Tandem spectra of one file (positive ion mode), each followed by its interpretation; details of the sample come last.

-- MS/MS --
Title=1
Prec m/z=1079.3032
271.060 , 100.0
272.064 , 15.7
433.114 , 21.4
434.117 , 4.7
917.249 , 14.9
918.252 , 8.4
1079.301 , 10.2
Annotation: Tentatively COc1cc(C=CC(=O)OCC2OC(OC3C(Oc4cc5c(OC6OC(CO)C(O)C(O)C6O)cc(=O)cc-5oc4-c4ccc(O)cc4)OC(COC(=O)C=Cc4ccc(O)cc4)C(O)C3O)C(O)C(O)C2O)ccc1O or a related isomer (C52H54O25, [M+H]+). tR 4.1 min.
Peak assignments: 1079.301 C52H55O25+ precursor | 433.114 C21H21O10+ | 271.060 C15H11O5+

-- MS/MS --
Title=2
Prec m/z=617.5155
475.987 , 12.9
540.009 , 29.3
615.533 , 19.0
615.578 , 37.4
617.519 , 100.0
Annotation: Reads as inorganic or metal-containing ion. tR 12.6 min.

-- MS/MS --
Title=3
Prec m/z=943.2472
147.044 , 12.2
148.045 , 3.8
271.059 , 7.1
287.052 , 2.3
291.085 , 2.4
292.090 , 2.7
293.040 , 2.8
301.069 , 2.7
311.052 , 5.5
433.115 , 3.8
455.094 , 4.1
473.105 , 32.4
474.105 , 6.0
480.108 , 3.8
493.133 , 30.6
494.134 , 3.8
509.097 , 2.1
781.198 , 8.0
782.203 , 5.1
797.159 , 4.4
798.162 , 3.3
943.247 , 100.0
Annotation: Tentative composition C42H48NaO23+. tR 3.7 min.
Peak assignments: 943.247 C42H48NaO23+ precursor | 798.162 C35H35NaO20+• | 797.159 C35H34NaO20+ | 782.203 C36H39NaO18+• | 781.198 C36H38NaO18+ | 493.133 C21H26NaO12+ | 480.108 C25H20O10+• | 473.105 C30H17O6+ | 433.115 C21H21O10+ | 301.069 C14H14NaO6+ | 291.085 C13H16NaO6+ | 271.059 C13H12NaO5+ | 147.044 C9H7O2+

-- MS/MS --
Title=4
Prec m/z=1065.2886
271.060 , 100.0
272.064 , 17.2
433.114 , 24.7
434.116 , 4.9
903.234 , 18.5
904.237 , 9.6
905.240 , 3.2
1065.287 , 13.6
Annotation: Ion C51H53O25+, likely [M]+ of C51H53O25; structure open. Class: Flavonoids. tR 3.9 min.
Peak assignments: 1065.287 C51H53O25+ precursor | 903.234 C45H43O20+ | 433.114 C21H21O10+ | 271.060 C15H11O5+
Candidates for C51H52O25 [M+H]+, with the chance of each: O=C(C=Cc1ccc(O)c(O)c1)OCC1OC(OC2C(Oc3cc4c(OC5OC(CO)C(O)C(O)C5O)cc(=O)cc-4oc3-c3ccc(O)cc3)OC(COC(=O)C=Cc3ccc(O)cc3)C(O)C2O)C(O)C(O)C1O: 13% | none of these: 87%

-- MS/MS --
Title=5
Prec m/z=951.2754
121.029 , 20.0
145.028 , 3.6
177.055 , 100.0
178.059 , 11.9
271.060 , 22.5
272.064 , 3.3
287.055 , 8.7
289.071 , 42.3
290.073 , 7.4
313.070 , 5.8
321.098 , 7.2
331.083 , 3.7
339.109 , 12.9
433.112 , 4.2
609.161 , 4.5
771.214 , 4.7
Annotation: Tentative composition C43H51O24+. tR 3.7 min.
Peak assignments: 771.214 C37H39O18+ | 609.161 C31H29O13+ | 339.109 C16H19O8+ | 321.098 C16H17O7+ | 289.071 C15H13O6+ | 287.055 C15H11O6+ | 271.060 C15H11O5+ | 177.055 C10H9O3+ | 121.029 C7H5O2+
Candidates for C43H50O24 [M+H]+, with the chance of each: COc1cc(C=CC(=O)OCC2OC(OC3=Cc4c(cc(O)cc4OC4OC(CO)C(O)C(O)C4O)OC3c3ccc(O)c(O)c3)C(OC3OC(CO)C(O)C(O)C3O)C(O)C2O)ccc1O: 7% | COc1cc(C=CC(=O)OCC2OC(Oc3cc(O)cc4c3C=C(OC3OC(COC5OC(C)C(O)C(O)C5O)C(O)C(O)C3O)C(c3cc(O)c(O)c(O)c3)O4)C(O)C(O)C2O)ccc1O: 5% | none of these: 88%

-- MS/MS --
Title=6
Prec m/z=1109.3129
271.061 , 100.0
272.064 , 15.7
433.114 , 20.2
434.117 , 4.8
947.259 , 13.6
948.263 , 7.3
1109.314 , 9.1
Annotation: Ion C53H57O26+, likely [M]+ of C53H57O26; structure open. Class: Flavonoids. tR 4.1 min.
Peak assignments: 1109.314 C53H57O26+ precursor | 433.114 C21H21O10+ | 271.061 C15H11O5+
Candidates, with the chance of each: COc1cc(C=CC(=O)OCC2OC(OC3C(Oc4cc5c(OC6OC(CO)C(O)C(O)C6O)cc(=O)cc-5oc4-c4ccc(O)cc4)OC(COC(=O)C=Cc4ccc(O)c(OC)c4)C(O)C3O)C(O)C(O)C2O)ccc1O as [M+H]+: 16% | COc1cc(C=CC(=O)OCC2OC(Oc3cc4c(OC5OC(CO)C(O)C(O)C5O)cc(=O)cc-4oc3-c3ccc(O)cc3)C(OC3OC(CO)C(O)C(O)C3OC(=O)C=Cc3ccc(O)c(OC)c3)C(O)C2O)ccc1O as [M+H]+: 12% | COc1cc(C=CC(=O)OCC2OC(Oc3cc4c(OC5OC(CO)C(O)C(O)C5O)cc(O)cc4[o+]c3-c3ccc(O)cc3)C(OC3OC(CO)C(O)C(OC(=O)C=Cc4ccc(O)c(OC)c4)C3O)C(O)C2O)ccc1O as [M]+: 4% | none of these: 68%

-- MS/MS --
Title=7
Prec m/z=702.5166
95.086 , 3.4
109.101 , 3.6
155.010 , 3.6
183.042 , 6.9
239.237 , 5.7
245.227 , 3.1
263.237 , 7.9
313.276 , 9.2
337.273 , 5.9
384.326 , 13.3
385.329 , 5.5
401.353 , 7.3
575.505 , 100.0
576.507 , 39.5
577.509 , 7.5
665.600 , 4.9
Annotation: Ion C39H74O8P+, likely [M+H]+ of C39H73O8P; structure open. What was isolated is the M+1 isotope of that ion. tR 9.6 min.

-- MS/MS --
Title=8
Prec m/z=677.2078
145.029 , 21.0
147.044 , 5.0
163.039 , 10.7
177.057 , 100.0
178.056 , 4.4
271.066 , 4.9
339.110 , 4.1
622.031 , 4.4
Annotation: Not annotated. tR 4.4 min.

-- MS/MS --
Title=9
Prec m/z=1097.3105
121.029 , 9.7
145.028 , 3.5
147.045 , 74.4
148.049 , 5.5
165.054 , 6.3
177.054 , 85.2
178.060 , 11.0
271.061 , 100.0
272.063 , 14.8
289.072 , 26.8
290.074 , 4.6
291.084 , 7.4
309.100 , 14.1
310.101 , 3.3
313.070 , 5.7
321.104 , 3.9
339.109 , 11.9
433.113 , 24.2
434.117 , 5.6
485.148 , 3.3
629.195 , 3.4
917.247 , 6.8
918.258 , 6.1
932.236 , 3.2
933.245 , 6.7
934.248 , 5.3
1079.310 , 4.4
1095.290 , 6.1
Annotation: Ion C52H55O26+, likely [M]+ of C52H55O26; structure open. What was isolated is the M+2 isotope of that ion. tR 4.1 min.

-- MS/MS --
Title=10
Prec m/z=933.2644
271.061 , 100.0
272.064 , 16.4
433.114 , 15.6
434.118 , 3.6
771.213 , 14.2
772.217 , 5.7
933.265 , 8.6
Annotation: Ion C43H49O23+, likely [M]+ of C43H49O23; structure open. tR 3.8 min.
Peak assignments: 933.265 C43H49O23+ precursor | 771.213 C37H39O18+ | 433.114 C21H21O10+ | 271.061 C15H11O5+
Candidates, with the chance of each: COc1cc(C=CC(O)=[O+]CC2OC(OC3=Cc4c(cc(O)cc4OC4OC(CO)C(O)C(O)C4O)OC3=C3C=CC(=O)C=C3)C(OC3OC(CO)C(O)C(O)C3O)C(O)C2O)ccc1O as [M]+: 7% | COc1cc(C=CC(=O)OCC2OC(OC3C(Oc4cc5c(OC6OC(CO)C(O)C(O)C6O)cc(=O)cc-5oc4-c4ccc(O)cc4)OC(CO)C(O)C3O)C(O)C(O)C2O)ccc1O as [M+H]+: 4% | none of these: 89%

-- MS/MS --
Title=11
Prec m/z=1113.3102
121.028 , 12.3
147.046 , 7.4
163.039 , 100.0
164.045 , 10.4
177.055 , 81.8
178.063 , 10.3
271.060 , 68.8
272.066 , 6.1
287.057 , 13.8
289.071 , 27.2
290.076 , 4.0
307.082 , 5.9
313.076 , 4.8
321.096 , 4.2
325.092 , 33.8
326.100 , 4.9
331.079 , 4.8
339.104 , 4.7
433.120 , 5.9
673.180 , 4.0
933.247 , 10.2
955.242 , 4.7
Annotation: Tentative composition C52H57O27+. tR 4.0 min.
Peak assignments: 955.242 C41H47O26+ | 933.247 C46H45O21+ | 673.180 C32H33O16+ | 433.120 C14H25O15+ | 339.104 C23H15O3+ | 325.092 C15H17O8+ | 307.082 C15H15O7+ | 289.071 C15H13O6+ | 287.057 C15H11O6+ | 178.063 C10H10O3+• | 177.055 C10H9O3+ | 163.039 C9H7O3+ | 147.046 C9H7O2+ | 121.028 C7H5O2+
Candidates for C52H56O27 [M+H]+, with the chance of each: COc1cc(C=CC(=O)OCC2OC(OC3C(OC4=Cc5c(cc(O)cc5OC5OC(CO)C(O)C(O)C5O)OC4c4ccc(O)c(O)c4)OC(COC(=O)C=Cc4ccc(O)c(O)c4)C(O)C3O)C(O)C(O)C2O)ccc1O: 8% | COc1cc(C=CC(=O)OCC2OC(OC3C(OC4=C(c5ccc(O)c(O)c5)OC5C=C(O)C=C(OC6OC(CO)C(O)C(O)C6O)C5=C4)OC(COC(=O)C=Cc4ccc(O)c(O)c4)C(O)C3O)C(O)C(O)C2O)ccc1O: 6% | COc1cc(C2Oc3cc(O)cc(OC4OC(CO)C(O)C(O)C4O)c3C=C2OC2OC(COC(=O)C=Cc3ccc(O)c(O)c3)C(O)C(O)C2OC2OC(COC(=O)C=Cc3ccc(O)c(O)c3)C(O)C(O)C2O)ccc1O: 4% | none of these: 82%

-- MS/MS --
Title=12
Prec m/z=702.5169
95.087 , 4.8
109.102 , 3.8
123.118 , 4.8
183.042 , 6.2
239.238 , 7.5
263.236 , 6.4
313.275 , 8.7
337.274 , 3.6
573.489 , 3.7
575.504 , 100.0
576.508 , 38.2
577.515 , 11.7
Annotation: Tentative composition C39H74O8P+. What was isolated is the M+1 isotope of that ion. tR 10.0 min.

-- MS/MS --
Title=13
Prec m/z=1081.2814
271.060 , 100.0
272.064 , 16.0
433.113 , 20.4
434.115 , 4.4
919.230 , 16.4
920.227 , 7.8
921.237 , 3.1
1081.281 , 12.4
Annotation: Ion formula C51H53O26+; adduct and structure open. Class: Flavonoids. tR 3.8 min.
Peak assignments: 1081.281 C51H53O26+ precursor | 919.230 C45H43O21+ | 433.113 C21H21O10+ | 271.060 C15H11O5+
Candidates for C51H52O26 [M+H]+, with the chance of each: O=C(C=Cc1ccc(O)c(O)c1)OCC1OC(OC2C(Oc3cc4c(OC5OC(CO)C(O)C(O)C5O)cc(=O)cc-4oc3-c3ccc(O)cc3)OC(COC(=O)C=Cc3ccc(O)c(O)c3)C(O)C2O)C(O)C(O)C1O: 30% | none of these: 70%

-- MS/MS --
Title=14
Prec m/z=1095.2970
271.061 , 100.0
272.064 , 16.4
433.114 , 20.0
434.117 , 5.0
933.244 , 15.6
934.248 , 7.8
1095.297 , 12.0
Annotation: Ion C52H55O26+, likely [M]+ of C52H55O26; structure open. tR 4.0 min.
Peak assignments: 1095.297 C52H55O26+ precursor | 433.114 C21H21O10+ | 271.061 C15H11O5+
Candidates for C52H54O26 [M+H]+, with the chance of each: COc1cc(C=CC(=O)OCC2OC(OC3C(Oc4cc5c(OC6OC(CO)C(O)C(O)C6O)cc(=O)cc-5oc4-c4ccc(O)cc4)OC(COC(=O)C=Cc4ccc(O)c(O)c4)C(O)C3O)C(O)C(O)C2O)ccc1O: 6% | COc1cc(C=CC(=O)OCC2OC(Oc3cc4c(OC5OC(CO)C(O)C(O)C5O)cc(=O)cc-4oc3-c3ccc(O)cc3)C(OC3OC(COC(=O)C=Cc4ccc(O)c(O)c4)C(O)C(O)C3O)C(O)C2O)ccc1O: 5% | none of these: 89%

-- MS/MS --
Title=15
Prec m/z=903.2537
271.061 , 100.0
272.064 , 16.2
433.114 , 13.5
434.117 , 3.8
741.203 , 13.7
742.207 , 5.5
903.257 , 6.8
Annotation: Ion C42H47O22+, likely [M]+ of C42H47O22; structure open. Class: Flavonoids. tR 3.8 min.
Peak assignments: 903.257 C42H47O22+ precursor | 741.203 C36H37O17+ | 433.114 C21H21O10+ | 271.061 C15H11O5+
Candidates, with the chance of each: O=C(C=Cc1ccc(O)cc1)OCC1OC(Oc2cc3c(OC4OC(CO)C(O)C(O)C4O)cc(=O)cc-3oc2-c2ccc(O)cc2)C(OC2OC(CO)C(O)C(O)C2O)C(O)C1O as [M+H]+: 5% | O=C(C=Cc1ccc(O)cc1)OCC1OC(OC2C(Oc3cc4c(OC5OC(CO)C(O)C(O)C5O)cc(O)cc4[o+]c3-c3ccc(O)cc3)OC(CO)C(O)C2O)C(O)C(O)C1O as [M]+: 5% | none of these: 90%

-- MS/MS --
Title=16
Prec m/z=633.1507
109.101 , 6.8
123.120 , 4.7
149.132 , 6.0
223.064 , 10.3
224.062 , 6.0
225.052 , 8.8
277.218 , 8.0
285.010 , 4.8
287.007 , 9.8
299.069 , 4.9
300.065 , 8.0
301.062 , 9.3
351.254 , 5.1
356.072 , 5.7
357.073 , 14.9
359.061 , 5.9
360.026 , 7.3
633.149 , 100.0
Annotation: Reads as siloxane background ion. A better scan would help confirm this. tR 9.5 min.

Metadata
Source given for the study: food metagenome
Instrument: maXis
Run details: material: food; extract: ethanol-water; method: C18 reverse phase, positive ESI, maXis Impact HD
Project: GFOP - Food - Plate1-26;28
Keywords: Food, Global FoodOmics, GFOP, Beverage
Repository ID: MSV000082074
